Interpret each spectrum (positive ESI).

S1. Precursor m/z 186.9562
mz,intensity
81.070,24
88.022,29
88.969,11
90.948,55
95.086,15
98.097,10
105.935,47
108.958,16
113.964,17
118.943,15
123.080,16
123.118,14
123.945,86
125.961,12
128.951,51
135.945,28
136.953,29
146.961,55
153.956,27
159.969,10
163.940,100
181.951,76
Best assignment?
Likely inorganic or metal-containing ion. RT 37 s.

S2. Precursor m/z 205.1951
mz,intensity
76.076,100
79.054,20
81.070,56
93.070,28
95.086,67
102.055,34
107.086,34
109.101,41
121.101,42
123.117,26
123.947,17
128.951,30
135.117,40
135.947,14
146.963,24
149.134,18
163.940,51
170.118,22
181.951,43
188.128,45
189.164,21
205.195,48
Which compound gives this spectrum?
Assigned ions: 189.164 C14H21+, 109.101 C8H13+, 107.086 C8H11+, 95.086 C7H11+, 93.070 C7H9+, 81.070 C6H9+. Ion formula C15H25+; adduct and structure open. RT 37 s.

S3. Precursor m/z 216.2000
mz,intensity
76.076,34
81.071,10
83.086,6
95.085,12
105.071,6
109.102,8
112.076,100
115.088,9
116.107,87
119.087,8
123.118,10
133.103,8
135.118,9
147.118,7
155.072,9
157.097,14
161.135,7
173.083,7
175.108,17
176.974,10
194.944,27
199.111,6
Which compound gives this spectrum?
No confident match or formula. RT 39 s.

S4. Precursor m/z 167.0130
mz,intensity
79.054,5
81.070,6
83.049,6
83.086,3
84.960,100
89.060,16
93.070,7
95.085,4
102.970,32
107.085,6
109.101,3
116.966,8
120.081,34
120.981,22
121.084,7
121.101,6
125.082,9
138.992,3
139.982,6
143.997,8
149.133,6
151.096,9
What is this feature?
Likely inorganic or metal-containing ion. A better scan would help confirm this. RT 39 s.

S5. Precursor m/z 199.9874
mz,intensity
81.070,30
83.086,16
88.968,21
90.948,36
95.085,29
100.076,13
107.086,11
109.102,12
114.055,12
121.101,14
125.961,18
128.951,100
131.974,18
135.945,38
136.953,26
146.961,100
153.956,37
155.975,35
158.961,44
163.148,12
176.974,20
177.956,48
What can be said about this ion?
Likely inorganic or metal-containing ion. A better scan would help confirm this. RT 41 s.

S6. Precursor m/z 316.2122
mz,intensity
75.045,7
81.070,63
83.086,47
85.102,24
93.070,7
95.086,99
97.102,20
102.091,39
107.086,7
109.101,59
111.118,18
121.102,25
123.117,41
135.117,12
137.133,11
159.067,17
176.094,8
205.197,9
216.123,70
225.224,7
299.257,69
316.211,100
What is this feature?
Peaks explained: 216.123 C10H18NO4+, 95.086 C7H11+, 81.070 C6H9+. Ion C16H30NO5+, likely [M+H]+ of C16H29NO5; structure open. RT 42 s.
Ranked candidates for C16H29NO5 [M+H]+: COC(=O)CCC(=O)OCCN1C(C)(C)CC(O)CC1(C)C (0.41); something else (0.59)

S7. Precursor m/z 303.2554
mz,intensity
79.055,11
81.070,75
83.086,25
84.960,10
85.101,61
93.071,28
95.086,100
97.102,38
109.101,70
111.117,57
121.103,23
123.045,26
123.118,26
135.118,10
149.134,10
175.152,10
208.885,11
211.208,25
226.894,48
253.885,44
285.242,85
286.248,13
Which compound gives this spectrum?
Probably MG 14:0, C17H34O4, as [M+H]+. RT 47 s.

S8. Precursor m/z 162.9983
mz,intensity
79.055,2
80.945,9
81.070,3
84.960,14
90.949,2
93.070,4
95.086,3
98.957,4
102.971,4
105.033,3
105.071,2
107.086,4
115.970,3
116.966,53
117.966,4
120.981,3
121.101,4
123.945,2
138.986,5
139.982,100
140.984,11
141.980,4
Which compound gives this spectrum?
Likely inorganic or metal-containing ion. RT 50 s.

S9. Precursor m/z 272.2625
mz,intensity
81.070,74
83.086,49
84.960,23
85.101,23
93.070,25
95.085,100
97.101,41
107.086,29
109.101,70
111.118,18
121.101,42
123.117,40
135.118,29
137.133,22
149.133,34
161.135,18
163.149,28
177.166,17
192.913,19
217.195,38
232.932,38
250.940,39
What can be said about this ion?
Not annotated. RT 52 s.

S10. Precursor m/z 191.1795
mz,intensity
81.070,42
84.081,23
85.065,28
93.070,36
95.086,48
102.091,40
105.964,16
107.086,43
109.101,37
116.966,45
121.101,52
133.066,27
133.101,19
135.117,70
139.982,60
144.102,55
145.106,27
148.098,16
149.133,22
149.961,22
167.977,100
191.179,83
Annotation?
Mass differences fit C3H6 to 149.133. Small ions: 107.086 C8H11+, 95.086 C7H11+, 81.070 C6H9+. RT 52 s.

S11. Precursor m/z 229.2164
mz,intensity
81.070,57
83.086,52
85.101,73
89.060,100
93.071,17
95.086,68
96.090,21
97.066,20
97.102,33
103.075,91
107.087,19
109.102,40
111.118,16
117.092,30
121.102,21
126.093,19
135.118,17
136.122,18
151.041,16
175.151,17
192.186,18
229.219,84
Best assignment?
Small ions: 103.075 C5H11O2+, 89.060 C4H9O2+, 85.101 C6H13+. Possible markers: 89.060 (polyethylene glycol unit). RT 55 s.

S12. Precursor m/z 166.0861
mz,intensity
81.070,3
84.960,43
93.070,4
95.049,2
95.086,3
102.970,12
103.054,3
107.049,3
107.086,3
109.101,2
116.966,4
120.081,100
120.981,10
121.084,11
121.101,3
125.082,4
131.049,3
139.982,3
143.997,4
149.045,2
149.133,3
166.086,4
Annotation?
Mass differences fit CH2O2 to 120.081. Likely Phenylalanine, NC(Cc1ccccc1)C(=O)O (C9H11NO2, [M+H]+). RT 55 s.
Ranked candidates for C9H11NO2 [M+H]+: Phenylalanine, NC(Cc1ccccc1)C(=O)O (0.82); something else (0.18)

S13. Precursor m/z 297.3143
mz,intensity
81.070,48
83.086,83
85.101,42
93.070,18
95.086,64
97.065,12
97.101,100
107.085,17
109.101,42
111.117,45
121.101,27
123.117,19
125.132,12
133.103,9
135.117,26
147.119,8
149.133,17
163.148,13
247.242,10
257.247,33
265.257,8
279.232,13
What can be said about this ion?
Fragment formulas: 97.101 C7H13+, 95.086 C7H11+, 83.086 C6H11+, 81.070 C6H9+. Tentative composition C20H41O+. RT 55 s.

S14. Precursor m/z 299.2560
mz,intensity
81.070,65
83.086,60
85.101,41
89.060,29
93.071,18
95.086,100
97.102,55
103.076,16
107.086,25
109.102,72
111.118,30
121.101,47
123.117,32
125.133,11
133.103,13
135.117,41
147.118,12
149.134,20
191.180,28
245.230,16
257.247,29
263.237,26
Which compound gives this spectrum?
Tentative composition C18H35O3+. RT 57 s.

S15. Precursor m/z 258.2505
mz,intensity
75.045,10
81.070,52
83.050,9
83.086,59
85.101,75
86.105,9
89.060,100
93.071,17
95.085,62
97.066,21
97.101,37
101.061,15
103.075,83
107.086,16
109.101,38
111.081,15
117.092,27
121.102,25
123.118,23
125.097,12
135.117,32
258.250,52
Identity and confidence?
Unknown. RT 58 s.

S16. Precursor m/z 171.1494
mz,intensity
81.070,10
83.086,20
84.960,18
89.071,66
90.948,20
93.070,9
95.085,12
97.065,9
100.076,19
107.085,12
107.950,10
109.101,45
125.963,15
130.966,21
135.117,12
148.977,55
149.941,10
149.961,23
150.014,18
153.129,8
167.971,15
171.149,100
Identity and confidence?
Tentative composition C9H19N2O+. RT 59 s.

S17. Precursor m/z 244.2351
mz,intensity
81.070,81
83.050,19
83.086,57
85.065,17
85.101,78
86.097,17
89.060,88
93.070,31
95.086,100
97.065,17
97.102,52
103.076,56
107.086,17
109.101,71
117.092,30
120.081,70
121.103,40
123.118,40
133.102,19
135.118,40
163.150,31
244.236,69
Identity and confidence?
Not annotated. RT 60 s.

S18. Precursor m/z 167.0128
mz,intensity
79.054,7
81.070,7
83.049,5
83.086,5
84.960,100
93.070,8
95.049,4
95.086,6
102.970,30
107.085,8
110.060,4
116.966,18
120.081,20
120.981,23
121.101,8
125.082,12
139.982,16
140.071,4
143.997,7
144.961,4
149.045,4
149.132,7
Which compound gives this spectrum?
Likely inorganic or metal-containing ion. RT 60 s.

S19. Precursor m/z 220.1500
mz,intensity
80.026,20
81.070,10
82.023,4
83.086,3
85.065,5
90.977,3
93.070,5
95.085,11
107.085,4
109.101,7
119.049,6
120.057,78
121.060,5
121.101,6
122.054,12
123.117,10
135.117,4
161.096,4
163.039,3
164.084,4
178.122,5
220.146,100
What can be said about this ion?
Unknown. RT 61 s.

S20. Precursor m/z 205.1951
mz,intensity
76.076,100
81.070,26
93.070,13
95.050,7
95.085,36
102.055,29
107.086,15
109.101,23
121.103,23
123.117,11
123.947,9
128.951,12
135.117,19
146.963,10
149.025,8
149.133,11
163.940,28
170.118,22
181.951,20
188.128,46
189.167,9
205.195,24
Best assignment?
Mass differences fit C4H8 to 149.133. Ion formula C15H25+; adduct and structure open. Much of the strong signal is not assigned to this ion. RT 65 s.

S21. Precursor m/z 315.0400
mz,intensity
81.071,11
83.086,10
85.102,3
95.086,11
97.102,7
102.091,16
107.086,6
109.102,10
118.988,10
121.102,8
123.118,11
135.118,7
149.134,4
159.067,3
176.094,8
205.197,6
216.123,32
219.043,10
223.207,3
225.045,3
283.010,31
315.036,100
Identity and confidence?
Small ions: 107.086 C8H11+, 95.086 C7H11+, 81.071 C6H9+. RT 68 s.

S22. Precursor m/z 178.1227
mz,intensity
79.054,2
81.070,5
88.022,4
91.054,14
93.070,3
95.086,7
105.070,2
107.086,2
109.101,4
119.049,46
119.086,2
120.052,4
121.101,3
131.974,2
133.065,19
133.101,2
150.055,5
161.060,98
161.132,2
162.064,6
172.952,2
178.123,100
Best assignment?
Mass differences fit C2H7N to 133.065, C3H9N to 119.049. Peaks explained: 133.065 C9H9O+, 119.049 C8H7O+, 91.054 C7H7+. Ion formula C11H16NO+; adduct and structure open. RT 72 s.

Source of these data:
Organisms in the study include: Homo sapiens, Propionibacterium acnes
Acquired on: Q Exactive
Preparation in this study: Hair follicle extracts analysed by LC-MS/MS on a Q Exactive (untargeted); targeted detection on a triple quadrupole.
Dataset: hair follicles propimycin detection
Tags: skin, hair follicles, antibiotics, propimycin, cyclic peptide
